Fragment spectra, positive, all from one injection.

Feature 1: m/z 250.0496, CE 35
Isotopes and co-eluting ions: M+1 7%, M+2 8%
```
91.2869,0.084
124.4734,0.046
149.5405,0.046
160.9662,1.000 [C3H6KO3S+ loss of C4H11NO]
184.4208,0.045
250.0502,0.681 [precursor]
```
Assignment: Ion formula C7H17KNO4S+; adduct and structure open. This ion alone may not settle the call. (p = 0.96). Elutes at 1185 s.

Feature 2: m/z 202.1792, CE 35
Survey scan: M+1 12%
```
62.0604,0.068 [C2H8NO+]
69.9440,0.025
74.8920,0.025
102.0914,0.365 [C5H12NO+]
202.1794,1.000 [precursor]
```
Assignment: [M+H]+ of C11H23NO2; best candidate, uncertain: 4-Hydroxy-1-(2-hydroxyethyl)-2,2,6,6-tetramethylpiperidine, CC1(C)CC(O)CC(C)(C)N1CCO. (p = 0.68). Elutes at 1179 s.
Structure candidates for C11H23NO2 [M+H]+, most likely first: 4-Hydroxy-1-(2-hydroxyethyl)-2,2,6,6-tetramethylpiperidine, CC1(C)CC(O)CC(C)(C)N1CCO (68%) | something else (32%)

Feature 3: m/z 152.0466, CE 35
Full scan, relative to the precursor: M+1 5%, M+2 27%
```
58.0656,0.075 [C3H8N+ loss of C3H3KO]
59.0734,0.073
117.0923,0.041
152.0468,1.000 [precursor]
```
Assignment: Tentative composition C6H11KNO+. This ion alone may not settle the call. (p = 0.90). Elutes at 1175 s.

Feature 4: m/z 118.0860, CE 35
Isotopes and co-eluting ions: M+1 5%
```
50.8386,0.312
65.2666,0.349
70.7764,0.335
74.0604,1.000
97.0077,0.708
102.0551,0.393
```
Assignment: Ion formula C5H12NO2+; adduct and structure open. Some main peaks are unassigned, so the spectrum may be mixed. Elutes at 1172 s.

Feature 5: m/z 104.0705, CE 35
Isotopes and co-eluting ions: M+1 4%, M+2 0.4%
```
57.0340,0.197 [C3H5O+ loss of CH5NO]
58.0657,0.250 [C3H8N+ loss of CH2O2]
86.0603,1.000 [C4H8NO+ loss of H2O]
87.0444,0.099 [C4H7O2+ loss of NH3]
104.0706,0.828 [precursor]
```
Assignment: [M+H]+ of C4H9NO2; best candidate, uncertain: 3-aminoisobutanoic acid, CC(CN)C(=O)O. (p = 0.62). Elutes at 1185 s.
Structure candidates for C4H9NO2 [M+H]+, most likely first: 3-aminoisobutanoic acid, CC(CN)C(=O)O (62%) | something else (38%)

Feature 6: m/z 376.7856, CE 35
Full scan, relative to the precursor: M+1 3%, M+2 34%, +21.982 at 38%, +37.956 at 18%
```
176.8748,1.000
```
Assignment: Reads as inorganic or metal-containing ion. (p = 0.65). Elutes at 1186 s.

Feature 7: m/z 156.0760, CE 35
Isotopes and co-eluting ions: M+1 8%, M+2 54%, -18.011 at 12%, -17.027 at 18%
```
95.0603,0.169 [C5H7N2+ loss of CH3NO2]
109.9659,0.101
110.0712,1.000 [C5H8N3+ loss of CH2O2]
156.0771,0.272 [precursor]
```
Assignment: Likely formula C6H9N3O2 ([M+H]+, ion C6H10N3O2+). (p = 0.73). Elutes at 1178 s.
Structure candidates for C6H9N3O2 [M+H]+, most likely first: histidine, NC(Cc1c[nH]cn1)C(=O)O (32%) | 3-Imidazolyl-alanine, NC(Cc1ncc[nH]1)C(=O)O (8%) | Cc1ncc(N)n1CC(=O)O (in silico) (3%) | something else (57%)

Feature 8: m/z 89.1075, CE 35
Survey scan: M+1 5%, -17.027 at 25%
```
72.0812,1.000 [C4H10N+ loss of NH3]
```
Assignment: Likely Putrescine, NCCCCN (C4H12N2, [M+H]+). Class: Organonitrogen compounds. (p = 0.90). Elutes at 1189 s.
Structure candidates for C4H12N2 [M+H]+, most likely first: Putrescine, NCCCCN (90%) | something else (10%)

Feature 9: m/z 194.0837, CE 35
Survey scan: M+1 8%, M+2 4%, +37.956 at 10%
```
71.0735,0.022
72.0812,0.536 [C4H10N+]
123.0108,0.269 [C3H7O3S+ loss of C4H9N]
135.0438,0.070
141.0211,0.051
147.0800,0.070
194.0840,1.000 [precursor]
```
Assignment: Tentative composition C7H16NO3S+. (p = 0.77). Elutes at 1182 s.

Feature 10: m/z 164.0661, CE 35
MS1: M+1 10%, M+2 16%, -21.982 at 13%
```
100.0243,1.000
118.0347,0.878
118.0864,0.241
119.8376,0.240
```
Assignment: Reads as magnesium adduct ion (MgC6H10N3O+). This scan alone may not settle the call. (p = 0.85). Elutes at 1179 s.

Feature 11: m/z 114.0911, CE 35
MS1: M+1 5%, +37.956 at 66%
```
51.7540,0.193
59.2247,0.159
60.6018,0.176
61.3133,0.212
70.0656,1.000 [C4H8N+ loss of C2H4O]
70.8341,0.165
88.0760,0.554 [C4H10NO+ loss of C2H2]
```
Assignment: Likely formula C6H11NO ([M+H]+, ion C6H12NO+). (p = 0.86). Elutes at 1168 s.
Structure candidates for C6H13NO2 [M+H-H2O]+, most likely first: 4-(2-Hydroxyethyl)morpholine, OCCN1CCOCC1 (16%) | something else (84%)

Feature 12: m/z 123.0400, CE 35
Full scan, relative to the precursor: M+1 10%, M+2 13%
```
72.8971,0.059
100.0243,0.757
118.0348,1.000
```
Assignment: Reads as magnesium adduct ion (MgC4H7N2O+). This scan alone may not settle the call. (p = 0.88). Elutes at 1172 s.

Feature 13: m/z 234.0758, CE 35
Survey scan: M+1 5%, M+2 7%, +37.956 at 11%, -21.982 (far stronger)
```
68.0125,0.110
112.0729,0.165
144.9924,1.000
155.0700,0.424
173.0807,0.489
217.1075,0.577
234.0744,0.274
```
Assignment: [M+Na]+ of C7H17NO4S; best candidate, uncertain: C[N+](C)(CCO)CCCS(=O)(=O)[O-]. Elutes at 1182 s.

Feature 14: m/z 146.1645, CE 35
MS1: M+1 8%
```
58.0655,0.077 [C3H8N+ loss of C4H12N2]
71.0240,0.075
72.0812,1.000 [C4H10N+ loss of C3H10N2]
112.1120,0.302
129.1384,0.382 [C7H17N2+ loss of NH3]
146.1648,0.390 [precursor]
```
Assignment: Likely spermidine, NCCCCNCCCN or a close isomer (C7H19N3, [M+H]+). Class: Organonitrogen compounds. (p = 0.70). Elutes at 1175 s.
Structure candidates for C7H19N3 [M+H]+, most likely first: spermidine, NCCCCNCCCN (39%) | something else (61%)

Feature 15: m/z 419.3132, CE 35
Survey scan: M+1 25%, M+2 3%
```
57.0704,0.122 [C4H9+]
71.0860,0.642 [C5H11+]
85.1015,0.323 [C6H13+]
149.0229,1.000 [C8H5O3+]
167.0328,0.046 [C8H7O4+]
176.8752,0.153
223.1568,0.041
239.7572,0.052
340.8163,0.086
362.7672,0.040
366.7986,0.076
```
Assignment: Likely formula C26H42O4 ([M+H]+, ion C26H43O4+). Class: Benzene and substituted derivatives. (p = 0.96). Elutes at 1175 s.
Structure candidates for C26H42O4 [M+H]+, most likely first: Diisononyl phthalate, CC(C)CCCCCCOC(=O)c1ccccc1C(=O)OCCCCCCC(C)C (30%) | Bis(3,5,5-trimethylhexyl) phthalate, CC(CCOC(=O)c1ccccc1C(=O)OCCC(C)CC(C)(C)C)CC(C)(C)C (5%) | bis(2,4-dimethylheptyl) benzene-1,2-dicarboxylate, CCCC(C)CC(C)COC(=O)c1ccccc1C(=O)OCC(C)CC(C)CCC (3%) | something else (62%)

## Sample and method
Organism: Mus musculus
Mass spectrometer: Thermo Q Exactive Orbitrap
Study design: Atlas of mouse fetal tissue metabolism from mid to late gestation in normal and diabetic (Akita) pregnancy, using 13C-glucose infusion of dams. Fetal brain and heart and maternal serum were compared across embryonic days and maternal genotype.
Treatment: 13C-glucose infusion of dam for 3 hours
Health: normal pregnancy (euglycemic)
Time: embryonic day 15
Material: fetal brain
Genotype: wild type dam
Dataset: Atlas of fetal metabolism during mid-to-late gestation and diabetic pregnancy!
